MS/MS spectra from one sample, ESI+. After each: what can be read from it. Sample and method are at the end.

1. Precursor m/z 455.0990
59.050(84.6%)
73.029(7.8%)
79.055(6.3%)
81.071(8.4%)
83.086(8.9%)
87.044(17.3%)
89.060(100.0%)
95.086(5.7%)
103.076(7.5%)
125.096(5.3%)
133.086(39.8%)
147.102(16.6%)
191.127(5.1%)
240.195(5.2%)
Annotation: By mass alone: 95.086 C7H11+, 89.060 C4H9O2+, 87.044 C4H7O2+, 83.086 C6H11+, 81.071 C6H9+, 79.055 C6H7+, 73.029 C3H5O2+, 59.050 C3H7O+. Ranked ion formulas (unconfirmed): C20H23O10S+ (94% of fragment height). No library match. Observed at 307 s.

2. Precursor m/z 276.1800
56.966(31.5%)
57.071(40.7%) C4H9+
67.055(70.5%) C5H7+
84.960(25.0%)
88.076(34.2%)
89.060(34.7%) C4H9O2+
93.070(25.1%) C7H9+
151.096(100.0%) C6H15O4+
167.107(35.1%) C10H15O2+
208.883(29.5%)
226.894(28.9%)
227.128(34.1%) C12H19O4+
252.871(25.3%)
258.271(25.8%)
Annotation: Best ion formula, uncertain: C13H26NO5+. A better scan would help confirm this. Estimated probability 0.83. Observed at 316 s.

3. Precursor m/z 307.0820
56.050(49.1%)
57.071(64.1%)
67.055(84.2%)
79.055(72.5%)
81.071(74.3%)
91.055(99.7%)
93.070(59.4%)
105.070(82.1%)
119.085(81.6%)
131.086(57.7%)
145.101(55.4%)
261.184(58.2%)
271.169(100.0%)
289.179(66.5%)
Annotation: By mass alone: 105.070 C8H9+, 93.070 C7H9+, 91.055 C7H7+, 81.071 C6H9+, 79.055 C6H7+, 67.055 C5H7+, 57.071 C4H9+, 56.050 C3H6N+. Formula: undetermined. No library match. Observed at 329 s.

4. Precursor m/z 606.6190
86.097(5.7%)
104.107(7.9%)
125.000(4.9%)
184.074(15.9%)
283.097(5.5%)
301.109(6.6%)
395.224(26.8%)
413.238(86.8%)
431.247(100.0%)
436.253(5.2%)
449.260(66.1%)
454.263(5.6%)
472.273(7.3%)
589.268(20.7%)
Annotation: By mass alone: 104.107 C5H14NO+, 86.097 C5H12N+. Formula: undetermined. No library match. Observed at 330 s.

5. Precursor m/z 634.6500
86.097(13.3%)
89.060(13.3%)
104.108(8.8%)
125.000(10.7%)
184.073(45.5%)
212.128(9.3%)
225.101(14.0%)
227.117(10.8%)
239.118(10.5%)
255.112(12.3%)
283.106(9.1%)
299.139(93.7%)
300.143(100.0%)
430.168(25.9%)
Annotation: By mass alone: 104.108 C5H14NO+, 89.060 C4H9O2+, 86.097 C5H12N+. Formula: undetermined. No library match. Observed at 331 s.

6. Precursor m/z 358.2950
67.055(47.2%) C5H7+
81.070(92.6%) C6H9+
83.086(43.0%) C6H11+
93.070(63.3%) C7H9+
95.086(100.0%) C7H11+
105.070(50.8%) C8H9+
107.086(67.5%) C8H11+
109.101(57.7%) C8H13+
119.086(48.5%) C9H11+
121.101(51.9%) C9H13+
133.101(48.9%) C10H13+
135.117(47.7%) C10H15+
147.117(45.7%) C11H15+
161.132(42.9%) C12H17+
Annotation: Best ion formula, uncertain: C20H40NO4+. A better scan would help confirm this. Estimated probability 0.75. Observed at 332 s.

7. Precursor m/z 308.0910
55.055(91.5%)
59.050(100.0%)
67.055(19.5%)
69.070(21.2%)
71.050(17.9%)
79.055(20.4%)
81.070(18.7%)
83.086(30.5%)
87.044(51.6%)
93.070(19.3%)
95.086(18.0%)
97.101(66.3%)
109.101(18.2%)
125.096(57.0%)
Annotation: By mass alone: 109.101 C8H13+, 97.101 C7H13+, 95.086 C7H11+, 93.070 C7H9+, 87.044 C4H7O2+, 83.086 C6H11+, 81.070 C6H9+, 79.055 C6H7+, 69.070 C5H9+, 67.055 C5H7+, 59.050 C3H7O+, 55.055 C4H7+. Ranked ion formulas (unconfirmed): C18H14NO4+ (82% of fragment height); C10H18N3O6S+ (89% of fragment height). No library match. Observed at 333 s.

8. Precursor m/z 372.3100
79.055(8.9%) C6H7+
81.070(16.1%) C6H9+
93.070(12.3%) C7H9+
95.086(13.0%) C7H11+
105.070(18.3%) C8H9+
107.086(11.1%) C8H11+
119.086(13.5%) C9H11+
131.086(10.0%) C10H11+
133.101(9.6%) C10H13+
145.101(16.1%) C11H13+
159.117(8.8%) C12H15+
239.180(9.2%)
245.154(9.2%)
355.263(100.0%)
Annotation: Best ion formula, uncertain: C21H42NO4+. A better scan would help confirm this. Estimated probability 0.78. Observed at 333 s.

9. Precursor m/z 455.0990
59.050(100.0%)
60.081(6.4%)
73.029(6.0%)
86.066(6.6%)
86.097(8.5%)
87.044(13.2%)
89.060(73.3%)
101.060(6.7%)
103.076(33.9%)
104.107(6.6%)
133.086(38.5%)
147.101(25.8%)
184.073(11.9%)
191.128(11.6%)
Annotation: By mass alone: 104.107 C5H14NO+, 89.060 C4H9O2+, 87.044 C4H7O2+, 86.097 C5H12N+, 73.029 C3H5O2+, 60.081 C3H10N+, 59.050 C3H7O+. Formula: undetermined. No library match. Observed at 334 s.

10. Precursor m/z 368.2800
55.055(3.3%)
57.071(16.4%) C4H9+
59.050(100.0%) C3H7O+
81.070(3.4%)
93.070(4.0%)
103.076(11.1%) C5H11O2+
115.112(8.9%) C7H15O+
159.138(17.0%) C9H19O2+
173.154(12.1%) C10H21O2+
217.179(3.8%)
308.258(8.9%) C19H34NO2+
327.110(8.7%)
333.205(4.5%)
351.273(11.4%)
Annotation: Best ion formula, uncertain: C21H38NO4+. Estimated probability 0.87. Observed at 343 s.

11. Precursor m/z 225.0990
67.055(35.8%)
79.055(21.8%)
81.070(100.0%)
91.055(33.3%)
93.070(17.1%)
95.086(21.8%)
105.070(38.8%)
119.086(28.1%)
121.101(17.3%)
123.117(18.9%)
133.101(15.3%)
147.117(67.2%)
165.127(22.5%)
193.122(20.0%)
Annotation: By mass alone: 121.101 C9H13+, 119.086 C9H11+, 105.070 C8H9+, 95.086 C7H11+, 93.070 C7H9+, 91.055 C7H7+, 81.070 C6H9+, 79.055 C6H7+, 67.055 C5H7+. Formula: undetermined. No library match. Observed at 343 s.

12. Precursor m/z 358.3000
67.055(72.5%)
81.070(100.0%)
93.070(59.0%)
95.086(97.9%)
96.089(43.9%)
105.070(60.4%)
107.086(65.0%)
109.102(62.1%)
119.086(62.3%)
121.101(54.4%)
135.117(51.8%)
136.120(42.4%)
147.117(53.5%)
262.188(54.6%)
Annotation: By mass alone: 119.086 C9H11+, 109.102 C8H13+, 107.086 C8H11+, 105.070 C8H9+, 95.086 C7H11+, 93.070 C7H9+, 81.070 C6H9+, 67.055 C5H7+. Formula: undetermined. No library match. Observed at 355 s.

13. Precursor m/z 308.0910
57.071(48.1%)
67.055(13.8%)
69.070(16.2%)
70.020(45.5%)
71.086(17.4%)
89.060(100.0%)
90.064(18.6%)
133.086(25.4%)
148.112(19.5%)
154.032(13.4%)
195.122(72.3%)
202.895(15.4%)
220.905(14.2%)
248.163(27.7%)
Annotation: Ion formula C16H15NNaO4+; adduct and structure open. Another ion of the same compound would help confirm this. Observed at 357 s.

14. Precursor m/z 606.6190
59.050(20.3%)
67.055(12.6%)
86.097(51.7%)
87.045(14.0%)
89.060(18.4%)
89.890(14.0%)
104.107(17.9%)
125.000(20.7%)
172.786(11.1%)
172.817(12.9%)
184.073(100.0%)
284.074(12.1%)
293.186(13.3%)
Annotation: By mass alone: 104.107 C5H14NO+, 89.060 C4H9O2+, 87.045 C4H7O2+, 86.097 C5H12N+, 67.055 C5H7+, 59.050 C3H7O+. Formula: undetermined. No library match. Observed at 363 s.

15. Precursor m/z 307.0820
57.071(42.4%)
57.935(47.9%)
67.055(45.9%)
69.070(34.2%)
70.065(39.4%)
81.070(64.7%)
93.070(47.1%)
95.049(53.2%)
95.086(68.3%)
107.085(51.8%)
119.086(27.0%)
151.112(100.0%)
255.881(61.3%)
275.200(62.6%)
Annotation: By mass alone: 119.086 C9H11+, 95.086 C7H11+, 93.070 C7H9+, 81.070 C6H9+, 70.065 C4H8N+, 69.070 C5H9+, 67.055 C5H7+, 57.071 C4H9+. Formula: undetermined. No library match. Observed at 363 s.

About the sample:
Organism or sample type: Papio
Mass spectrometer: Q Exactive
Preparation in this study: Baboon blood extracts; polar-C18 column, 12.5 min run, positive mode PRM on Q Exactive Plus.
Material: blood
Method: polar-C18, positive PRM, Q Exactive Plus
Project: Massive UTEP BB Pos PRM 04192019
